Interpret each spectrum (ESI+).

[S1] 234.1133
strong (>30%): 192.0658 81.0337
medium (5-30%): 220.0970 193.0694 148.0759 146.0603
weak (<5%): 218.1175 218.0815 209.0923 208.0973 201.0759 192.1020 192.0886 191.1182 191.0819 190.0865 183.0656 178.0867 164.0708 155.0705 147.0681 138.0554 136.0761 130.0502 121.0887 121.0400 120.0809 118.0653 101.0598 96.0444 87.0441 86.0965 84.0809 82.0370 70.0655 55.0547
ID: Precursor loses C3H6 to 192.0658. Fragments with one fitting formula: 81.0337 C5H5O+. Candidate ion formulas, none certain: C13H16NO3+ (89% of fragment height). It comes off at 0.5 min.

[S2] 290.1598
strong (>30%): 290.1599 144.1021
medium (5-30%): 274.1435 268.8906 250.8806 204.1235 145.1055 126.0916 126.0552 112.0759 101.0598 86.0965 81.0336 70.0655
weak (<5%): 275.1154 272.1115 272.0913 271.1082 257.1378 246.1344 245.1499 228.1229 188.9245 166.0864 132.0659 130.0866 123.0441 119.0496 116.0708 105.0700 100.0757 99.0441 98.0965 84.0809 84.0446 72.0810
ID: Ion C13H24NO6+, likely [M+H]+ of C13H23NO6; structure open. It comes off at 1.1 min.
Annotated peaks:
  70.0655: C4H8N+
  81.0336: C5H5O+
  84.0809: C5H10N+
  86.0965: C5H12N+
  98.0965: C6H12N+
  101.0598: C5H9O2+
  105.0700: C8H9+
  112.0759: C6H10NO+
  123.0441: C7H7O2+
  126.0552: C6H8NO2+
  126.0916: C7H12NO+
  144.1021: C7H14NO2+
  204.1235: C9H18NO4+ (loss of C4H6O2)
  290.1599: C13H24NO6+ (precursor)

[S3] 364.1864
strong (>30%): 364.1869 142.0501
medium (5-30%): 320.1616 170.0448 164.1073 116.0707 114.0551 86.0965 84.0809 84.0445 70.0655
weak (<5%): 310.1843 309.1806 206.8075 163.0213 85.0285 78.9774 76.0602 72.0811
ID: Tentative composition C18H26N3O5+. The call may need more than this one scan. It comes off at 1.2 min.
Annotated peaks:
  70.0655: C4H8N+
  72.0811: C4H10N+
  84.0445: C4H6NO+
  84.0809: C5H10N+
  85.0285: C4H5O2+
  86.0965: C5H12N+
  114.0551: C5H8NO2+
  116.0707: C5H10NO2+
  142.0501: C6H8NO3+
  164.1073: C10H14NO+
  170.0448: C7H8NO4+
  309.1806: C16H25N2O4+ (loss of C2HNO)
  320.1616: C16H22N3O4+ (loss of C2H4O)
  364.1869: C18H26N3O5+ (precursor)
Structure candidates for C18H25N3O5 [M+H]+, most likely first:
  Libenzapril, NCCCCC(NC1CCc2ccccc2N(CC(=O)O)C1=O)C(=O)O 10%
  none of these 90%

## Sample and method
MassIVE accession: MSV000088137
